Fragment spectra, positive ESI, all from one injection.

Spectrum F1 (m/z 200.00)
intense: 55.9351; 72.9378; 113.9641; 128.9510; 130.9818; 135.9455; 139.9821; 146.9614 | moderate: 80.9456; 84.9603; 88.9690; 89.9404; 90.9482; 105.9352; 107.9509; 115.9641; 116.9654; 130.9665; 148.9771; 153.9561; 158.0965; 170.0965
Reads as inorganic or metal-containing ion. Retention time: 400 s.

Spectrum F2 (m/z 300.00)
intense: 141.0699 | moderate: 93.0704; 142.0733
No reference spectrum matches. Formula: undetermined. Low-mass fragments fit 93.0704 C7H9+. Retention time: 400 s.

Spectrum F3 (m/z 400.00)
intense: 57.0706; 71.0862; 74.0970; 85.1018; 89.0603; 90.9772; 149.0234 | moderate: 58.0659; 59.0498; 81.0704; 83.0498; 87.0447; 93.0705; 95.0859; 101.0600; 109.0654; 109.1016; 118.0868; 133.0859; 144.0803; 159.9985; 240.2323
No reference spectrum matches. Formula: undetermined. Low-mass fragments fit 133.0859 C6H13O3+, 118.0868 C5H12NO2+, 109.1016 C8H13+, 109.0654 C7H9O+, 101.0600 C5H9O2+, 95.0859 C7H11+, 93.0705 C7H9+, 89.0603 C4H9O2+, 87.0447 C4H7O2+, 85.1018 C6H13+, 83.0498 C5H7O+, 81.0704 C6H9+, 74.0970 C4H12N+, 71.0862 C5H11+, 59.0498 C3H7O+. Retention time: 400 s.

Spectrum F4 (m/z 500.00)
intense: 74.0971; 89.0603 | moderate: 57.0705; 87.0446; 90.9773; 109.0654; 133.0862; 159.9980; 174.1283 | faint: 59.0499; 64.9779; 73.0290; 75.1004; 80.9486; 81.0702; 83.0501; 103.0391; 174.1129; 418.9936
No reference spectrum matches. Formula: undetermined. Low-mass fragments fit 174.1283 C12H16N+, 133.0862 C6H13O3+, 109.0654 C7H9O+, 89.0603 C4H9O2+, 87.0446 C4H7O2+, 74.0971 C4H12N+, 57.0705 C4H9+. Retention time: 400 s.

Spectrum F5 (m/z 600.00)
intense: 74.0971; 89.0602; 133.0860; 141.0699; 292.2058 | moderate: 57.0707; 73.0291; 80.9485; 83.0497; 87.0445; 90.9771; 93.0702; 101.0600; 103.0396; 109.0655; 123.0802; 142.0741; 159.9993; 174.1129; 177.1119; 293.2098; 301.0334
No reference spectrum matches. Formula: undetermined. Low-mass fragments fit 174.1129 C8H16NO3+, 141.0699 C11H9+, 133.0860 C6H13O3+, 123.0802 C8H11O+, 109.0655 C7H9O+, 103.0396 C4H7O3+, 101.0600 C5H9O2+, 93.0702 C7H9+, 89.0602 C4H9O2+, 87.0445 C4H7O2+, 83.0497 C5H7O+, 74.0971 C4H12N+, 73.0291 C3H5O2+. Retention time: 401 s.

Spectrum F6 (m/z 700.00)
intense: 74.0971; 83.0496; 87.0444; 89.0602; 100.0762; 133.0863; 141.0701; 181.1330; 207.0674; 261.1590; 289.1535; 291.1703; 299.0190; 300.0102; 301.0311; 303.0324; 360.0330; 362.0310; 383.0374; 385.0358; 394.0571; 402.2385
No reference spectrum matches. Formula: undetermined. Low-mass fragments fit 141.0701 C11H9+, 133.0863 C6H13O3+, 100.0762 C5H10NO+, 89.0602 C4H9O2+, 87.0444 C4H7O2+, 83.0496 C5H7O+, 74.0971 C4H12N+. Retention time: 401 s.

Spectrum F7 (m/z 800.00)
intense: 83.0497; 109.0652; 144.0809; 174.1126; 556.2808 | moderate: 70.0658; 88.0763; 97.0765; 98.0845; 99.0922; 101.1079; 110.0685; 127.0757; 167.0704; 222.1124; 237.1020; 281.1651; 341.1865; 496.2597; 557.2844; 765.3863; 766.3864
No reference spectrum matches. Formula: undetermined. Low-mass fragments fit 174.1126 C8H16NO3+, 144.0809 C10H10N+, 127.0757 C7H11O2+, 109.0652 C7H9O+, 101.1079 C5H13N2+, 99.0922 C5H11N2+, 97.0765 C5H9N2+, 88.0763 C4H10NO+, 83.0497 C5H7O+. Retention time: 401 s.

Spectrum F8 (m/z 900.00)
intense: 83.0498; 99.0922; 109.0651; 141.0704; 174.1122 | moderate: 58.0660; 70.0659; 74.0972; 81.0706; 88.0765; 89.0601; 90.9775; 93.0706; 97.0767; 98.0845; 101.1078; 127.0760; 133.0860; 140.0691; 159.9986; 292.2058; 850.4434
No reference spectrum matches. Formula: undetermined. Low-mass fragments fit 141.0704 C11H9+, 133.0860 C6H13O3+, 127.0760 C7H11O2+, 109.0651 C7H9O+, 101.1078 C5H13N2+, 99.0922 C5H11N2+, 97.0767 C5H9N2+, 93.0706 C7H9+, 89.0601 C4H9O2+, 83.0498 C5H7O+. Retention time: 401 s.

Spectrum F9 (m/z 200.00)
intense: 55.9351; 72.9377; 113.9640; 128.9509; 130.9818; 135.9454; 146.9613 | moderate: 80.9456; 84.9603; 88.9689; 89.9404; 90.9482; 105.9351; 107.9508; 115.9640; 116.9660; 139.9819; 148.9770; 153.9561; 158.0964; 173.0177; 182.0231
Reads as inorganic or metal-containing ion. Retention time: 402 s.

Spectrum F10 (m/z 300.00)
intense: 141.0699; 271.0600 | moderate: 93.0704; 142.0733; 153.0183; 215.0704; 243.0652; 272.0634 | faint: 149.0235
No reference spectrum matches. Formula: undetermined. Low-mass fragments fit 93.0704 C7H9+. Retention time: 402 s.

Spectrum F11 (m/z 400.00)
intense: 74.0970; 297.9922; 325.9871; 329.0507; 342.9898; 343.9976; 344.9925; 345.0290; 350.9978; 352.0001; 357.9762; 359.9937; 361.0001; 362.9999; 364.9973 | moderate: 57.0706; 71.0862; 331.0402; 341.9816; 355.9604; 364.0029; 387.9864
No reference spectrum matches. Formula: undetermined. Low-mass fragments fit 74.0970 C4H12N+, 71.0862 C5H11+. Retention time: 402 s.

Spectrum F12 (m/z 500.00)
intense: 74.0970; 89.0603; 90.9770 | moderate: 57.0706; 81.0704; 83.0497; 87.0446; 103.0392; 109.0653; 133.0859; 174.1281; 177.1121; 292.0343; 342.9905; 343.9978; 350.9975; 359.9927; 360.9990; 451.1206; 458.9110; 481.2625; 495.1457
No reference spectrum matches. Formula: undetermined. Low-mass fragments fit 174.1281 C12H16N+, 133.0859 C6H13O3+, 109.0653 C7H9O+, 103.0392 C4H7O3+, 89.0603 C4H9O2+, 87.0446 C4H7O2+, 83.0497 C5H7O+, 81.0704 C6H9+, 74.0970 C4H12N+. Retention time: 402 s.

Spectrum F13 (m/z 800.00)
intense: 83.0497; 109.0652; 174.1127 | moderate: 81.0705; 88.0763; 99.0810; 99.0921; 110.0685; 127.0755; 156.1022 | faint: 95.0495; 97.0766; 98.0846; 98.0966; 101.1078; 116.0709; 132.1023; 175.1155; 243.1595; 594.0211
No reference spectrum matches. Formula: undetermined. Low-mass fragments fit 174.1127 C8H16NO3+, 156.1022 C8H14NO2+, 127.0755 C7H11O2+, 109.0652 C7H9O+, 99.0921 C5H11N2+, 99.0810 C6H11O+, 88.0763 C4H10NO+, 83.0497 C5H7O+, 81.0705 C6H9+. Retention time: 403 s.

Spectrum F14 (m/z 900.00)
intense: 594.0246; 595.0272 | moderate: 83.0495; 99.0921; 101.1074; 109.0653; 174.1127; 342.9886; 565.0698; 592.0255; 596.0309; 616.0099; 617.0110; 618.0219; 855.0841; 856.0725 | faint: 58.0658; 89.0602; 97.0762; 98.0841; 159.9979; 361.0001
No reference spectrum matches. Formula: undetermined. Low-mass fragments fit 174.1127 C8H16NO3+, 109.0653 C7H9O+, 101.1074 C5H13N2+, 99.0921 C5H11N2+, 83.0495 C5H7O+. Retention time: 403 s.

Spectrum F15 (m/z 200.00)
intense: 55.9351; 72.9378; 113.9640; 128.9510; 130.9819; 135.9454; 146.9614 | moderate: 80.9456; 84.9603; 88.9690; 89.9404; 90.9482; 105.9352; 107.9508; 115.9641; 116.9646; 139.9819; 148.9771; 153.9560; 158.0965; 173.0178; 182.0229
Reads as inorganic or metal-containing ion. Retention time: 404 s.

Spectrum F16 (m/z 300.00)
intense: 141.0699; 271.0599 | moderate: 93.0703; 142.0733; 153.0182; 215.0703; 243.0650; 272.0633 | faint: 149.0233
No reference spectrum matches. Formula: undetermined. Low-mass fragments fit 93.0703 C7H9+. Retention time: 404 s.

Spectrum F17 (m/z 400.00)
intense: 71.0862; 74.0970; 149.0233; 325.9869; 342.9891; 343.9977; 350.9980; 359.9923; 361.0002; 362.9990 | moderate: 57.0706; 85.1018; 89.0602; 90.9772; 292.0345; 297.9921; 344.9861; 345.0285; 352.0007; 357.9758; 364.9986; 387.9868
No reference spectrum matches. Formula: undetermined. Low-mass fragments fit 89.0602 C4H9O2+, 85.1018 C6H13+, 74.0970 C4H12N+, 71.0862 C5H11+. Retention time: 404 s.

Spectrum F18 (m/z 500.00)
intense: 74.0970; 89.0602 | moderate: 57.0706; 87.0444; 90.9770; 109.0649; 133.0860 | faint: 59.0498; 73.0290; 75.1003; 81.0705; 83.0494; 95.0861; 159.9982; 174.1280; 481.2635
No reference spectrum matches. Formula: undetermined. Low-mass fragments fit 133.0860 C6H13O3+, 109.0649 C7H9O+, 89.0602 C4H9O2+, 87.0444 C4H7O2+, 74.0970 C4H12N+. Retention time: 404 s.

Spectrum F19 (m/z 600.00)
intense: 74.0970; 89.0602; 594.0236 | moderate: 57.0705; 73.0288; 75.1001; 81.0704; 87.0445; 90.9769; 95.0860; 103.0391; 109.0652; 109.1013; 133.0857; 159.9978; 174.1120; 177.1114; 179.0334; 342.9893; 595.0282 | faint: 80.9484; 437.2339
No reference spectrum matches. Formula: undetermined. Low-mass fragments fit 133.0857 C6H13O3+, 109.1013 C8H13+, 109.0652 C7H9O+, 103.0391 C4H7O3+, 95.0860 C7H11+, 89.0602 C4H9O2+, 87.0445 C4H7O2+, 81.0704 C6H9+, 74.0970 C4H12N+, 73.0288 C3H5O2+, 57.0705 C4H9+. Retention time: 404 s.

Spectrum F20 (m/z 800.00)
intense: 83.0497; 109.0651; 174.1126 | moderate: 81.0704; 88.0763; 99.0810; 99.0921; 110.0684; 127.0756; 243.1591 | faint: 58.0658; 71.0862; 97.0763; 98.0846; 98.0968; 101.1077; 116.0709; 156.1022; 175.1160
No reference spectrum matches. Formula: undetermined. Low-mass fragments fit 174.1126 C8H16NO3+, 127.0756 C7H11O2+, 109.0651 C7H9O+, 99.0921 C5H11N2+, 99.0810 C6H11O+, 88.0763 C4H10NO+, 83.0497 C5H7O+, 81.0704 C6H9+. Retention time: 405 s.

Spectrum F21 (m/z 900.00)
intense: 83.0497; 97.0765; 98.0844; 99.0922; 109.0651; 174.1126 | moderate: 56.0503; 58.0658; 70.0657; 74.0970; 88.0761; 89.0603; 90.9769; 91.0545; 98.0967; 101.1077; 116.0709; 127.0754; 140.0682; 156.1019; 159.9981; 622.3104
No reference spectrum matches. Formula: undetermined. Low-mass fragments fit 174.1126 C8H16NO3+, 156.1019 C8H14NO2+, 127.0754 C7H11O2+, 116.0709 C5H10NO2+, 109.0651 C7H9O+, 101.1077 C5H13N2+, 99.0922 C5H11N2+, 98.0967 C6H12N+, 97.0765 C5H9N2+, 91.0545 C7H7+, 89.0603 C4H9O2+, 88.0761 C4H10NO+, 83.0497 C5H7O+, 74.0970 C4H12N+, 70.0657 C4H8N+, 58.0658 C3H8N+. Retention time: 405 s.

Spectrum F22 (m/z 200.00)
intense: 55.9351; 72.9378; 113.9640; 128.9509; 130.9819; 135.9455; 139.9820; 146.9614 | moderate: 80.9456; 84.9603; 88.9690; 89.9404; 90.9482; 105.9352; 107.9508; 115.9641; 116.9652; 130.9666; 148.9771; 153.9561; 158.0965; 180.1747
Reads as inorganic or metal-containing ion. Retention time: 406 s.

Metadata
Acquired on: Q Exactive HF
Preparation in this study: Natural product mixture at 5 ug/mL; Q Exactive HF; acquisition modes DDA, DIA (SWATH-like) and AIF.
Sample: dose: 5 ug/mL; material: mixture of natural product standards; run type: standard; method: data-independent acquisition (DIA/SWATH), Q Exactive HF
Dataset: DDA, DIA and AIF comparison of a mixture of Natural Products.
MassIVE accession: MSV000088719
